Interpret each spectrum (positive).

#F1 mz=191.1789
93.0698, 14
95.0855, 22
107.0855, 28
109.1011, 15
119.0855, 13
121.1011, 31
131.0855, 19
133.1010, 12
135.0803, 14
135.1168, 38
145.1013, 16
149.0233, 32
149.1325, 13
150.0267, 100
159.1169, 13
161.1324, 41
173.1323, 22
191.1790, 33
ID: Composition C14H23+; not identified further. Confidence 0.94. It comes off at 342 s.
Assigned peaks: 93.0698 C7H9+ (C7H14 lost); 95.0855 C7H11+ (C7H12 lost); 107.0855 C8H11+ (C6H12 lost); 109.1011 C8H13+ (C6H10 lost); 119.0855 C9H11+ (C5H12 lost); 121.1011 C9H13+ (C5H10 lost); 133.1010 C10H13+ (C4H10 lost); 135.1168 C10H15+ (C4H8 lost); 149.1325 C11H17+ (C3H6 lost); 161.1324 C12H17+ (C2H6 lost); 191.1790 C14H23+ (precursor)

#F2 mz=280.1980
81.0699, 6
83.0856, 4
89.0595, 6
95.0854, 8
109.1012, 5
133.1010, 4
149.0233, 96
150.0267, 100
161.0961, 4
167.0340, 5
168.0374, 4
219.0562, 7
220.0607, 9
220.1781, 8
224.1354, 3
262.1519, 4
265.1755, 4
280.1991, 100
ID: Composition C17H27O3+; not identified further. The selected precursor is its M+1 isotope peak. It comes off at 349 s.

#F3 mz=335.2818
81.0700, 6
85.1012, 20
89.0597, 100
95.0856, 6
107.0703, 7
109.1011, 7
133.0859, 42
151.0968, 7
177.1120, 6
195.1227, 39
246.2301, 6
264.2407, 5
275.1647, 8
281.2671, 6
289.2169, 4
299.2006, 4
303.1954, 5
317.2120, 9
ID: Low-mass fragments fit 109.1011 C8H13+, 107.0703 C4H11O3+, 95.0856 C7H11+, 89.0597 C4H9O2+, 85.1012 C6H13+, 81.0700 C6H9+. Possible markers: 89.0597 (polyethylene glycol unit). It comes off at 358 s.

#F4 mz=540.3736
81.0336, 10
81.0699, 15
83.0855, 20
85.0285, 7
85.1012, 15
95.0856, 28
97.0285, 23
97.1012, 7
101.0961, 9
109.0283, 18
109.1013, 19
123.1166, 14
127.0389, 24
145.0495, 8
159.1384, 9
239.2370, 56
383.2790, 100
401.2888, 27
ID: Ion C26H54NO10+, likely [M+NH4]+ of C26H50O10; structure open. Confidence 0.97. It comes off at 359 s.
Assigned peaks: 81.0336 C5H5O+; 81.0699 C6H9+; 83.0855 C6H11+; 85.0285 C4H5O2+; 85.1012 C6H13+; 95.0856 C7H11+; 97.0285 C5H5O2+; 97.1012 C7H13+; 101.0961 C6H13O+; 109.0283 C6H5O2+; 109.1013 C8H13+; 123.1166 C9H15+; 127.0389 C6H7O3+; 145.0495 C6H9O4+; 159.1384 C9H19O2+; 239.2370 C16H31O+

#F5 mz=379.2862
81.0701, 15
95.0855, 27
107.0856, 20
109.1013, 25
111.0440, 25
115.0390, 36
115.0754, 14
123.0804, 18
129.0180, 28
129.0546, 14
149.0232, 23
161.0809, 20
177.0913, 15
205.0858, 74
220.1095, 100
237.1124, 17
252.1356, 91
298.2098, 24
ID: Low-mass fragments fit 115.0754 C6H11O2+, 115.0390 C5H7O3+, 109.1013 C8H13+, 107.0856 C8H11+, 95.0855 C7H11+, 81.0701 C6H9+. Ranked ion formulas (unconfirmed): C23H39O4+ 0.31. It comes off at 364 s.

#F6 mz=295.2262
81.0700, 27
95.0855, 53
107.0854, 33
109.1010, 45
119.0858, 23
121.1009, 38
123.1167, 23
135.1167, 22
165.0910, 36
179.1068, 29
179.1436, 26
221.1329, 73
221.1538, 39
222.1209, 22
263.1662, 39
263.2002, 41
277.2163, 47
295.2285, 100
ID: Ion C18H31O3+, likely [M+H]+ of C18H30O3; structure open. Confidence 0.76. It comes off at 365 s.
Assigned peaks: 81.0700 C6H9+; 95.0855 C7H11+; 107.0854 C8H11+; 109.1010 C8H13+; 119.0858 C9H11+; 121.1009 C9H13+; 123.1167 C9H15+; 135.1167 C10H15+; 165.0910 C10H13O2+; 179.1068 C11H15O2+; 179.1436 C12H19O+; 221.1538 C14H21O2+ (C4H10O lost); 263.2002 C17H27O2+ (CH4O lost); 277.2163 C18H29O2+ (H2O lost); 295.2285 C18H31O3+ (precursor)

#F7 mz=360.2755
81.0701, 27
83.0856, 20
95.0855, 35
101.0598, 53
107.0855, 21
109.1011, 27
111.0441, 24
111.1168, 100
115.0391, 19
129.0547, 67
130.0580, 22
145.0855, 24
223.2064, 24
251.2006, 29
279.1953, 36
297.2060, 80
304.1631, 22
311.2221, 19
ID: Tentative composition C19H38NO5+. This scan alone may not settle the call. Confidence 0.70. It comes off at 365 s.
Assigned peaks: 81.0701 C6H9+; 83.0856 C6H11+; 95.0855 C7H11+; 101.0598 C5H9O2+; 107.0855 C8H11+; 109.1011 C8H13+; 111.0441 C6H7O2+; 111.1168 C8H15+; 115.0391 C5H7O3+; 129.0547 C6H9O3+; 145.0855 C7H13O3+; 223.2064 C15H27O+; 251.2006 C16H27O2+; 279.1953 C17H27O3+ (C2H11NO2 lost); 297.2060 C17H29O4+ (C2H9NO lost); 311.2221 C18H31O4+ (CH7NO lost)

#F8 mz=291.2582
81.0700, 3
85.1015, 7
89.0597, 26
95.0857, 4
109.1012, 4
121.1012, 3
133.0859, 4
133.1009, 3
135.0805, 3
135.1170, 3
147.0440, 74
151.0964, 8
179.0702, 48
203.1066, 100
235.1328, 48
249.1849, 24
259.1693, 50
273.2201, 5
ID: Low-mass fragments fit 89.0597 C4H9O2+, 85.1015 C6H13+. Possible markers: 89.0597 (polyethylene glycol unit). It comes off at 366 s.

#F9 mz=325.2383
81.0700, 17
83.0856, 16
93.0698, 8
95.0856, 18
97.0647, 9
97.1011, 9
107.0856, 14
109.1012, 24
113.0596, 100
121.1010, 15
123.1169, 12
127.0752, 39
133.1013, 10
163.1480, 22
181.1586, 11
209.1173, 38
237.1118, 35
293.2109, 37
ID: Tentative composition C19H33O4+. This ion alone may not settle the call. Confidence 0.56. It comes off at 374 s.
Assigned peaks: 81.0700 C6H9+; 83.0856 C6H11+; 93.0698 C7H9+; 95.0856 C7H11+; 97.0647 C6H9O+; 97.1011 C7H13+; 107.0856 C8H11+; 109.1012 C8H13+; 113.0596 C6H9O2+; 121.1010 C9H13+; 123.1169 C9H15+; 127.0752 C7H11O2+; 133.1013 C10H13+; 163.1480 C12H19+; 181.1586 C12H21O+; 209.1173 C12H17O3+; 293.2109 C18H29O3+ (CH4O lost)

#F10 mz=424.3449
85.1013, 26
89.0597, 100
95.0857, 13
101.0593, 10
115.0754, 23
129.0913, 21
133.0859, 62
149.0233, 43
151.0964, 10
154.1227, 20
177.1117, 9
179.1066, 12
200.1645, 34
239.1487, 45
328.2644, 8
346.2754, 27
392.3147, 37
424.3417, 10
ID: Low-mass fragments fit 154.1227 C9H16NO+, 129.0913 C7H13O2+, 95.0857 C7H11+, 89.0597 C4H9O2+, 85.1013 C6H13+. Possible markers: 89.0597 (polyethylene glycol unit). It comes off at 376 s.

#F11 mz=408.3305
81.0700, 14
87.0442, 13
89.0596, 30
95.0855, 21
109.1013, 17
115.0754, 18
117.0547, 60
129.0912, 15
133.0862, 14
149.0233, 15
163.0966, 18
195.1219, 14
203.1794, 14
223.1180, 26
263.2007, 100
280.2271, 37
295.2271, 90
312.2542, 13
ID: Low-mass fragments fit 133.0862 C6H13O3+, 129.0912 C7H13O2+, 117.0547 C5H9O3+, 109.1013 C8H13+, 95.0855 C7H11+, 89.0596 C4H9O2+, 87.0442 C4H7O2+, 81.0700 C6H9+. Possible markers: 89.0596 (polyethylene glycol unit). Ranked ion formulas (unconfirmed): C21H46NO6+ 0.21. It comes off at 376 s.

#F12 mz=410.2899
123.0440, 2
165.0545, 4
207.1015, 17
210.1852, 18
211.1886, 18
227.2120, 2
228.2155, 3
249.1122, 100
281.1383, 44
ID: Ranked ion formulas (unconfirmed): C23H40NO5+ 0.16. It comes off at 380 s.

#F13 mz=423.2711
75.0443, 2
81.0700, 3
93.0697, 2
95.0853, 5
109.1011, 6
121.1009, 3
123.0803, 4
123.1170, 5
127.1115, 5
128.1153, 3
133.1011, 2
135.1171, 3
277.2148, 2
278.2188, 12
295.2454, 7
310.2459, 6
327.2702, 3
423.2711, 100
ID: Tentative composition C22H40NaO6+. Confidence 0.61. It comes off at 381 s.
Assigned peaks: 75.0443 C3H7O2+; 81.0700 C6H9+; 93.0697 C7H9+; 95.0853 C7H11+; 109.1011 C8H13+; 121.1009 C9H13+; 123.0803 C8H11O+; 123.1170 C9H15+; 127.1115 C8H15O+; 133.1011 C10H13+; 135.1171 C10H15+; 277.2148 C16H30NaO2+; 423.2711 C22H40NaO6+ (precursor)

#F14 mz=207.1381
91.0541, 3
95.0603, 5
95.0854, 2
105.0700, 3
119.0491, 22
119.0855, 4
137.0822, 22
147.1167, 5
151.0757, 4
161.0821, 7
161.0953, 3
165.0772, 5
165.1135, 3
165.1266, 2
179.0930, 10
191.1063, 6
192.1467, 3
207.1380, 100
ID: Ion C13H19O2+, likely [M+H]+ of C13H18O2; structure open. Confidence 0.77. It comes off at 382 s.
Assigned peaks: 91.0541 C7H7+; 95.0854 C7H11+; 105.0700 C8H9+; 119.0491 C8H7O+ (C5H12O lost); 119.0855 C9H11+ (C4H8O2 lost); 147.1167 C11H15+ (C2H4O2 lost); 151.0757 C9H11O2+ (C4H8 lost); 161.0953 C11H13O+ (C2H6O lost); 165.1266 C11H17O+ (C2H2O lost); 191.1063 C12H15O2+ (CH4 lost); 207.1380 C13H19O2+ (precursor)

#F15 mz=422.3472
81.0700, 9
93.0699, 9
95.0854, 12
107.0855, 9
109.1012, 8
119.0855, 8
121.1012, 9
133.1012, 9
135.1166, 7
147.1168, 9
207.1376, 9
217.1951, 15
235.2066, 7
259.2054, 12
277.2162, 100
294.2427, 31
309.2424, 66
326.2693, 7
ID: Low-mass fragments fit 147.1168 C11H15+, 135.1166 C10H15+, 133.1012 C10H13+, 121.1012 C9H13+, 119.0855 C9H11+, 109.1012 C8H13+, 107.0855 C8H11+, 95.0854 C7H11+, 93.0699 C7H9+, 81.0700 C6H9+. Ranked ion formulas (unconfirmed): C22H48NO6+ 0.10. It comes off at 383 s.

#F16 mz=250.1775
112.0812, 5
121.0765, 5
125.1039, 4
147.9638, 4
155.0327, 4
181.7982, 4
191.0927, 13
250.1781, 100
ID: Composition C13H25NNaO2+; not identified further. This ion alone may not settle the call. It comes off at 403 s.

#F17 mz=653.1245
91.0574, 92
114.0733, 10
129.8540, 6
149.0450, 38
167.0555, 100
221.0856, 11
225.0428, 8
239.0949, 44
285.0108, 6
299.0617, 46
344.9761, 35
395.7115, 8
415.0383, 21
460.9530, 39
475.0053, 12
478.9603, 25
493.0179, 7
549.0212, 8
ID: Likely siloxane background ion. Confidence 0.95. It comes off at 412 s.

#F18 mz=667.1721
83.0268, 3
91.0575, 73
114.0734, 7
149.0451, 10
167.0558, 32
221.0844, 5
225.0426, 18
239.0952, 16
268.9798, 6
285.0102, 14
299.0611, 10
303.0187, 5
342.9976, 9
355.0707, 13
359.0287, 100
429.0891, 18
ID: Likely siloxane background ion. Confidence 0.95. It comes off at 434 s.

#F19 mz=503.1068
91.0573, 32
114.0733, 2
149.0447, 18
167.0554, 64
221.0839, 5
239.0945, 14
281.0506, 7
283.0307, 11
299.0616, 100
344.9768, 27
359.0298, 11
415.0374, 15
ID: Likely siloxane background ion. Confidence 0.95. It comes off at 456 s.

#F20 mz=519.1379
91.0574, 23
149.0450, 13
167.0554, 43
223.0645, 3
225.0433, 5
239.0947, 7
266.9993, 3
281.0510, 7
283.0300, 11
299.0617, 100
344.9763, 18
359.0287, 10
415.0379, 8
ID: Likely siloxane background ion. Confidence 0.95. It comes off at 459 s.

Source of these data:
Source given for the study: environmental samples
Mass spectrometer: Q Exactive
Method: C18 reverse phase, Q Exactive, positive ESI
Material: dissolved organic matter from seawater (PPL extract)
Extract: solid phase extraction (PPL), methanol
Data set: Lab ETNP 2017 and 2018
Tags: DOM, marine metabolomes
